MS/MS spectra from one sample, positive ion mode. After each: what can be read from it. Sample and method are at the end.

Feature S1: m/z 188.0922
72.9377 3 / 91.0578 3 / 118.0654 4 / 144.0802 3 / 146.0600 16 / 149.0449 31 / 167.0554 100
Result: Reads as siloxane background ion. Confidence 0.95. Eluted at 406 s.

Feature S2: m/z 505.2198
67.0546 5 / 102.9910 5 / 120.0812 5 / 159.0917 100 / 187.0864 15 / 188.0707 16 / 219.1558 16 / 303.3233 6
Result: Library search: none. Formula: undetermined. By mass alone: 159.0917 C10H11N2+, 67.0546 C5H7+. Eluted at 408 s.

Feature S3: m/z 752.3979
70.0657 100 "C4H8N+" / 72.0814 17 "C4H10N+" / 75.8982 5 / 86.0969 45 "C5H12N+" / 135.0290 5 "C4H7O5+" / 136.0756 31 "C8H10NO+" / 149.8424 5 / 175.0104 6 / 186.1236 22 "C8H16N3O2+" / 214.1194 8 "C9H16N3O3+" / 233.1284 97 "C13H17N2O2+" / 249.1598 15 "C14H21N2O2+" / 261.1231 86 "C14H17N2O3+" / 279.1713 15 "C15H23N2O3+" / 303.3262 18 / 374.2086 16 / 403.2972 6 "C24H39N2O3+"
Result: Ion formula probably C38H54N7O9+. Confidence 0.65. Eluted at 375 s.

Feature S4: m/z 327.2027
60.9214 6 / 72.0814 67 "C4H10N+" / 75.0558 10 "C2H7N2O+" / 86.0971 25 "C5H12N+" / 129.1020 34 "C6H13N2O+" / 137.1230 5 / 143.1179 100 "C7H15N2O+" / 171.1126 59 "C8H15N2O2+" / 206.7867 5 / 228.1340 19 "C10H18N3O3+ loss of C5H9NO" / 303.3192 8
Result: Ion formula probably C15H27N4O4+. Confidence 0.80. Eluted at 408 s.

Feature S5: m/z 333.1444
79.0036 4 "CH3O4+" / 199.0864 6 "C12H11N2O+" / 205.9371 5 / 212.0942 9 / 213.1021 10 "C13H13N2O+" / 214.1072 7 "C10H16NO4+" / 227.1181 93 "C14H15N2O+" / 238.1088 5 "C12H16NO4+ loss of C5H5NO" / 241.1330 7 / 243.1133 7 "C14H15N2O2+ loss of C3H6O3" / 245.1282 14 "C14H17N2O2+ loss of C3H4O3" / 254.1047 21 "C15H14N2O2+•" / 255.1127 44 "C15H15N2O2+ loss of C2H6O3" / 269.1277 39 / 271.1075 8 "C15H15N2O3+ loss of C2H6O2" / 272.1155 88 "C15H16N2O3+•" / 273.1229 17 / 287.1386 100 / 315.1324 27
Result: C17H21N2O5+; most likely C17H20N2O5 as [M+H]+. No structure assigned. Confidence 0.96. Eluted at 381 s.

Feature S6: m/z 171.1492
55.0549 12 "C4H7+" / 69.0703 2 / 72.0450 81 "C3H6NO+ loss of C6H13N" / 83.0860 23 "C6H11+ loss of C3H8N2O" / 89.0714 100 "C3H9N2O+ loss of C6H10" / 93.0703 3 / 95.0859 3 / 97.0651 5 "C6H9O+ loss of C3H10N2" / 107.0856 2 / 130.9658 2 / 135.1168 5 / 141.9707 2 / 148.9766 2 / 165.9865 2 / 171.1492 91 "C9H19N2O+ (precursor)"
Result: C9H19N2O+; most likely C9H18N2O as [M+H]+. No structure assigned. Confidence 0.89. Eluted at 388 s.
Candidates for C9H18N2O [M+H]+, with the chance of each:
- 3-Cyclohexyl-1,1-dimethylurea, CN(C)C(=O)NC1CCCCC1 (0.28)
- other (0.72)

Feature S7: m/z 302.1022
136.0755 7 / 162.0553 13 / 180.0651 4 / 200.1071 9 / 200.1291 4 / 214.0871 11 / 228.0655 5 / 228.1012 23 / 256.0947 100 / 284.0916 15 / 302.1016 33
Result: C16H16NO5+; most likely C16H15NO5 as [M+H]+. No structure assigned. Eluted at 387 s.

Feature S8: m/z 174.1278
57.0705 5 "C4H9+" / 88.0220 2 / 89.9638 3 / 90.9473 2 / 114.0548 2 / 117.9587 4 / 118.0656 12 "C8H8N+ loss of C4H8" / 132.0447 3 / 132.0808 25 "C9H10N+ loss of C3H6" / 144.0812 4 "C10H10N+ loss of C2H6" / 145.0889 7 "C10H11N+•" / 146.0596 5 / 146.0957 2 / 158.0963 3 "C11H12N+ loss of CH4" / 159.1045 6 "C11H13N+•" / 164.1237 2 / 174.1278 100 "C12H16N+ (precursor)"
Result: Tentatively 2,2,4-Trimethyl-1,2-dihydroquinoline, CC1=CC(C)(C)Nc2ccccc21 (C12H15N, [M+H]+). Confidence 0.57. Eluted at 380 s.
Candidates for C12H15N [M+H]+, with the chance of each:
- 2,2,4-Trimethyl-1,2-dihydroquinoline, CC1=CC(C)(C)Nc2ccccc21 (0.57)
- 3-tert-butyl-1H-indole, CC(C)(C)c1c[nH]c2ccccc12 (0.06)
- 2-tert-butyl-3H-indole, CC(C)(C)C1=Nc2ccccc2C1 (0.04)
- other (0.33)

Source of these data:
Sample origin: Trichormus variabilis ATCC 29413
Acquired on: Q Exactive HF
Sample metadata: material: culture supernatant; setting: shaking flask culture; extract: solid phase extraction
Data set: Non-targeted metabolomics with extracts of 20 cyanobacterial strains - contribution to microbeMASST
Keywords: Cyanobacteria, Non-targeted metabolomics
